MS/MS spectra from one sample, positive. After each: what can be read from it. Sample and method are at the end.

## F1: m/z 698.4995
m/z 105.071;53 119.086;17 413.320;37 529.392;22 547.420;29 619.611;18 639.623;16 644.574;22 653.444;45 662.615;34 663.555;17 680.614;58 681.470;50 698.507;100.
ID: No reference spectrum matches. Formula: undetermined. Losses from the precursor: C2H7N to 653.444. Fragments with one fitting formula: 119.086 C9H11+, 105.071 C8H9+. Retention time: 606 s.

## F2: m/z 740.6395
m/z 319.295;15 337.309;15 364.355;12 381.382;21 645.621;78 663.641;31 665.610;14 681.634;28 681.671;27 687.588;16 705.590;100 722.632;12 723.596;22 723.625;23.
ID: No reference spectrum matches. Formula: undetermined. Losses from the precursor: H2O to 722.632, C2H5NO2 to 665.610. Retention time: 606 s.

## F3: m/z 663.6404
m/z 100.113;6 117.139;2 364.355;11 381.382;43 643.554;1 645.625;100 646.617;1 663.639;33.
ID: C42H83N2O3+; most likely C42H82N2O3 as [M+H]+. No structure assigned. Retention time: 606 s.

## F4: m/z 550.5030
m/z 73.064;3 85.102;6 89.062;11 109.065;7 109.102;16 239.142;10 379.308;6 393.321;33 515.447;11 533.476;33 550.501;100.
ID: Tentative composition C31H68NO6+. This scan alone may not settle the call. Estimated probability 0.72. Retention time: 607 s.
Chance of each structure for C31H64O6 [M+NH4]+: CCCCCCCCCCCCCCCCOCCOCCOCCOCCOCCOCCCCC, p=13%; none of these, p=87%
Fragment ions: 550.501: precursor; 533.476: C31H65O6+ (loss of NH3); 393.321: C21H45O6+; 379.308: C20H43O6+; 109.102: C8H13+; 109.065: C7H9O+; 85.102: C6H13+; 73.064: C4H9O+

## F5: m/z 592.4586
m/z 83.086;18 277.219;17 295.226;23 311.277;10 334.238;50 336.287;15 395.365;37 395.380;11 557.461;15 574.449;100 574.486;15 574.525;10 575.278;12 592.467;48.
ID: Tentative composition C35H62NO6+. Estimated probability 0.67. Retention time: 607 s.
Fragment ions: 574.449: C35H60NO5+ (loss of H2O); 395.365: C29H47+; 334.238: C20H32NO3+; 295.226: C18H31O3+; 277.219: C18H29O2+; 83.086: C6H11+

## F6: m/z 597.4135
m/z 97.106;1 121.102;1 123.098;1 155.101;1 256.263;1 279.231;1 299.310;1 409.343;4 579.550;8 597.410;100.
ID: The ion is C35H58NaO6+. Another ion of the same compound would help confirm this. Retention time: 607 s.

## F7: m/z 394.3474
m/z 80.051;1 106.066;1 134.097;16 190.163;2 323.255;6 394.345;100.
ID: Likely DODPA, CC(C)(C)CC(C)(C)c1ccc(Nc2ccc(C(C)(C)CC(C)(C)C)cc2)cc1 (C28H43N, [M+H]+). Likely class: Benzene and substituted derivatives. Estimated probability 0.83. Retention time: 608 s.
Chance of each structure for C28H43N [M+H]+: DODPA, CC(C)(C)CC(C)(C)c1ccc(Nc2ccc(C(C)(C)CC(C)(C)C)cc2)cc1, p=83%; none of these, p=17%
Fragment ions: 394.345: precursor; 134.097: C9H12N+; 106.066: C7H8N+

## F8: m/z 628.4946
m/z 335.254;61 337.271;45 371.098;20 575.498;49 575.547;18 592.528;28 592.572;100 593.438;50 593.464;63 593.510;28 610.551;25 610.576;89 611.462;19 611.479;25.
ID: Tentative composition C39H66NO5+. Some main peaks are unassigned, so the spectrum may be mixed. Retention time: 608 s.

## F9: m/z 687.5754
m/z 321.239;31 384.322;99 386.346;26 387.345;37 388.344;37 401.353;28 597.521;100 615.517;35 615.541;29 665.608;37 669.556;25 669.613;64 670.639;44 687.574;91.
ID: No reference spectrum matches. Formula: undetermined. Retention time: 608 s.

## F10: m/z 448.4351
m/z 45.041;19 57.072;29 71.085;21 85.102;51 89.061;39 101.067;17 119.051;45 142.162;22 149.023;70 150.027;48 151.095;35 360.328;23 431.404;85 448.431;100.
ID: Tentative composition C26H58NO4+. This scan alone may not settle the call. Retention time: 609 s.

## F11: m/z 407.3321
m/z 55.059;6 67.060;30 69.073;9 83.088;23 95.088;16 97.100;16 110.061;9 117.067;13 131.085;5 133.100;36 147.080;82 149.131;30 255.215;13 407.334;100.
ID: Tentative composition C29H43O+. This scan alone may not settle the call. Retention time: 610 s.

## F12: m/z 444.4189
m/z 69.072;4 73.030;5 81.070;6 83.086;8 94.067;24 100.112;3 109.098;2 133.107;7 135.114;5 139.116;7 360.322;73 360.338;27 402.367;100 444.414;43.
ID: Tentative composition C30H54NO+. This scan alone may not settle the call. Some main peaks are unassigned, so the spectrum may be mixed. Retention time: 610 s.

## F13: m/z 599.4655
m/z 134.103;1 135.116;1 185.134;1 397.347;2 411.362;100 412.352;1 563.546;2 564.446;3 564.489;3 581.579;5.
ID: Tentative composition C38H63O5+. This scan alone may not settle the call. Estimated probability 0.73. Retention time: 610 s.
Chance of each structure for C38H62O5 [M+H]+: CC1CCC2(C(=O)OC(C)(C)C(=O)OC(C)(C)C)CCC3(C)C(=CCC4C5(C)CCC(O)C(C)(C)C5CCC43C)C2C1C, p=27%; none of these, p=73%
Fragment ions: 411.362: C29H47O+

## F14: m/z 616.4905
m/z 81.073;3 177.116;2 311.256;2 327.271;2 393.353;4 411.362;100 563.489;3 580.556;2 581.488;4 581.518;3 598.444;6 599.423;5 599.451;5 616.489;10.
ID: Tentative composition C38H66NO5+. Another ion of the same compound would help confirm this. Estimated probability 0.62. Retention time: 610 s.
Fragment ions: 616.489: precursor; 411.362: C29H47O+; 393.353: C29H45+

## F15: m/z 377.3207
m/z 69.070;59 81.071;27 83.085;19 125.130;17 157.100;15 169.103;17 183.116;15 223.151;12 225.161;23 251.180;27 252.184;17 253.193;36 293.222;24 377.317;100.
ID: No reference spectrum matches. Formula: undetermined. Fragments with one fitting formula: 169.103 C13H13+, 83.085 C6H11+, 81.071 C6H9+, 69.070 C5H9+. Retention time: 611 s.

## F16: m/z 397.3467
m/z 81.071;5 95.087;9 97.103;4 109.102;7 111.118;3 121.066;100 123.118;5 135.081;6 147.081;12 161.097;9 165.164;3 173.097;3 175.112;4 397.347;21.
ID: C28H45O+; most likely C28H44O as [M+H]+. No structure assigned. Estimated probability 0.75. Retention time: 611 s.
Chance of each structure for C28H44O [M+H]+: CC(C)C(C)CCC(C)C1CCC2C3CCC4=CC(=O)C=CC4(C)C3CCC12C (in silico), p=10%; CCC(CCC(C)C1CCC2C1CCC1C2CCC2=CC(=O)C=CC21C)C(C)C, p=6%; none of these, p=84%
Fragment ions: 397.347: precursor; 161.097: C11H13O+; 147.081: C10H11O+; 135.081: C9H11O+; 123.118: C9H15+; 121.066: C8H9O+; 109.102: C8H13+; 95.087: C7H11+

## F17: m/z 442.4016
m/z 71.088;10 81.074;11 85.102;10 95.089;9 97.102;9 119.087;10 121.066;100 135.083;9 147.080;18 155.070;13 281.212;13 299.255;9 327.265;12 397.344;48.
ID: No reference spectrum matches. Ranked ion formulas (unconfirmed): C25H52N3O3+ (score 0.21, explains 71%). Losses from the precursor: C2H7N to 397.344. Fragments with one fitting formula: 121.066 C8H9O+, 119.087 C9H11+, 97.102 C7H13+, 85.102 C6H13+. Retention time: 611 s.

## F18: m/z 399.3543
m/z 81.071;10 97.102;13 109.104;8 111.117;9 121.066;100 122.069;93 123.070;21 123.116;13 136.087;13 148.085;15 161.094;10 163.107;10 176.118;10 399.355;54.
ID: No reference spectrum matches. Formula: undetermined. Fragments with one fitting formula: 121.066 C8H9O+, 111.117 C8H15+, 97.102 C7H13+, 81.071 C6H9+. Retention time: 611 s.

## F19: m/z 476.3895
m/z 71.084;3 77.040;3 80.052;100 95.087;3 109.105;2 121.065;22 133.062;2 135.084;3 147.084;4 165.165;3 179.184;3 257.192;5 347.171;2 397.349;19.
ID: Tentative composition C31H51NNaO+. Another ion of the same compound would help confirm this. Some main peaks are unassigned, so the spectrum may be mixed. Retention time: 612 s.

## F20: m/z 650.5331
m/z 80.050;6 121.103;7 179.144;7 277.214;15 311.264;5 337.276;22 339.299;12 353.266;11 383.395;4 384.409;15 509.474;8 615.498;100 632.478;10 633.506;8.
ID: Tentative composition C39H72NO6+. Retention time: 612 s.
Fragment ions: 633.506: C39H69O6+ (loss of NH3); 615.498: C39H67O5+ (loss of H2O + NH3); 509.474: C36H61O+; 337.276: C21H37O3+; 179.144: C12H19O+

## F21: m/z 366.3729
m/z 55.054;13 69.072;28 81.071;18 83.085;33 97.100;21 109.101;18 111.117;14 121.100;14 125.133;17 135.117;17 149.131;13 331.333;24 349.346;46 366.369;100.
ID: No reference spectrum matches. Formula: undetermined. Losses from the precursor: NH3 to 349.346. Fragments with one fitting formula: 125.133 C9H17+, 111.117 C8H15+, 97.100 C7H13+, 83.085 C6H11+, 81.071 C6H9+, 55.054 C4H7+. Retention time: 612 s.

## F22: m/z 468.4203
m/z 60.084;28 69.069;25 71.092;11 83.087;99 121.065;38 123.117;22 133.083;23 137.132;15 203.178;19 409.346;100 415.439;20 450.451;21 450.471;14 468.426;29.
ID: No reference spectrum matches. Ranked ion formulas (unconfirmed): C32H54NO+ (score 0.78, explains 50%). If right, neutral C32H53NO, [M+H]+. If C32H54NO+: fragments: 409.346 C29H45O+, 137.132 C10H17+, 123.117 C9H15+, 121.065 C8H9O+, 83.087 C6H11+, 69.069 C5H9+. Losses from the precursor: C3H9N to 409.346. Retention time: 612 s.

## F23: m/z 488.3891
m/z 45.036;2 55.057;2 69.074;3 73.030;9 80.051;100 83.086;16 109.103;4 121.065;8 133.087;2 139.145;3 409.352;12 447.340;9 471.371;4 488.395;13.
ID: Tentative composition C34H50NO+. Estimated probability 0.80. Retention time: 613 s.
Fragment ions: 488.395: precursor; 121.065: C8H9O+; 109.103: C8H13+; 83.086: C6H11+; 80.051: C5H6N+

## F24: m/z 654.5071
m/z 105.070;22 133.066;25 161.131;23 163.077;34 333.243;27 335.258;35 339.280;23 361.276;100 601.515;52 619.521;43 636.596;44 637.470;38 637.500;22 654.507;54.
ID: Tentative composition C41H68NO5+. This scan alone may not settle the call. Retention time: 613 s.

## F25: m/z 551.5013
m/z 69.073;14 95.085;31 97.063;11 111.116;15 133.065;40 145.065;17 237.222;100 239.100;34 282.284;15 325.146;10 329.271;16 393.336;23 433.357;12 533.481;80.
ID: Tentative composition C35H67O4+. This scan alone may not settle the call. Estimated probability 0.79. Retention time: 615 s.
Fragment ions: 393.336: C25H45O3+; 329.271: C19H37O4+; 237.222: C16H29O+; 145.065: C10H9O+; 133.065: C9H9O+; 95.085: C7H11+

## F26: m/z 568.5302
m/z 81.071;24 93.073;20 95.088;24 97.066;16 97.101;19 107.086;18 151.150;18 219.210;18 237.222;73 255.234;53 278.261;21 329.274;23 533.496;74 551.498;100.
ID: C35H70NO4+; most likely C35H66O4 as [M+NH4]+. No structure assigned. Estimated probability 0.72. Retention time: 615 s.
Chance of each structure for C35H66O4 [M+NH4]+: 2-[(Z)-pentadec-10-enoyl]oxyicosanoic acid, CCCCC=CCCCCCCCCC(=O)OC(CCCCCCCCCCCCCCCCCC)C(=O)O, p=4%; 2-[(Z)-heptadec-10-enoyl]oxyoctadecanoic acid, CCCCCCC=CCCCCCCCCC(=O)OC(CCCCCCCCCCCCCCCC)C(=O)O, p=3%; 2-[(Z)-icos-11-enoyl]oxypentadecanoic acid, CCCCCCCCC=CCCCCCCCCCC(=O)OC(CCCCCCCCCCCCC)C(=O)O, p=3%; 8-[(Z)-nonadec-9-enoyl]oxyhexadecanoic acid, CCCCCCCCCC=CCCCCCCCC(=O)OC(CCCCCCCC)CCCCCCC(=O)O, p=3%; 3-[(Z)-nonadec-10-enoyl]oxyhexadecanoic acid, CCCCCCCCC=CCCCCCCCCC(=O)OC(CCCCCCCCCCCCC)CC(=O)O, p=3%; none of these, p=84%
Fragment ions: 533.496: C35H65O3+ (loss of H2O + NH3); 255.234: C16H31O2+; 237.222: C16H29O+; 219.210: C16H27+; 107.086: C8H11+; 97.101: C7H13+; 97.066: C6H9O+; 81.071: C6H9+

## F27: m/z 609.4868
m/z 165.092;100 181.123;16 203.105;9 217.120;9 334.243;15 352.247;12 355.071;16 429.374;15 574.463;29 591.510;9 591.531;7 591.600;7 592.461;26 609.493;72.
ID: Tentative composition C40H65O4+. This scan alone may not settle the call. Estimated probability 0.90. Retention time: 615 s.
Fragment ions: 609.493: precursor; 429.374: C29H49O2+; 181.123: C11H17O2+; 165.092: C10H13O2+

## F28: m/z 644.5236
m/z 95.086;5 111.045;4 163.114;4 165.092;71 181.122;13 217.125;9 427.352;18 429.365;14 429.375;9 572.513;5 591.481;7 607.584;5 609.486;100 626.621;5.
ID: C40H70NO5+; most likely C40H66O5 as [M+NH4]+. No structure assigned. Likely class: Prenol lipids. Estimated probability 0.85. Retention time: 615 s.
Fragment ions: 609.486: C40H65O4+ (loss of H2O + NH3); 591.481: C40H63O3+ (loss of 2 H2O + NH3); 429.375: C29H49O2+; 181.122: C11H17O2+; 165.092: C10H13O2+; 111.045: C6H7O2+; 95.086: C7H11+

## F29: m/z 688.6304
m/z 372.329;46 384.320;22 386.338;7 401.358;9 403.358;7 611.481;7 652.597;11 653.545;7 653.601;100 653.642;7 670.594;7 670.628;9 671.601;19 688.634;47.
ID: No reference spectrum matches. Ranked ion formulas (unconfirmed): C43H82N3O3+ (score 0.24, explains 61%). Losses from the precursor: NH3 to 671.601. Retention time: 615 s.

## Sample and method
Source given for the study: unidentified soil organisms
Acquired on: TripleTOF 5600
Study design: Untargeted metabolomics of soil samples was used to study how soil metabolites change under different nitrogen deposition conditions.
Material: soil
Method: positive mode, TripleTOF 5600
Title: Nitrogen deposition soil samples
Tags: untargeted soil metabolomics
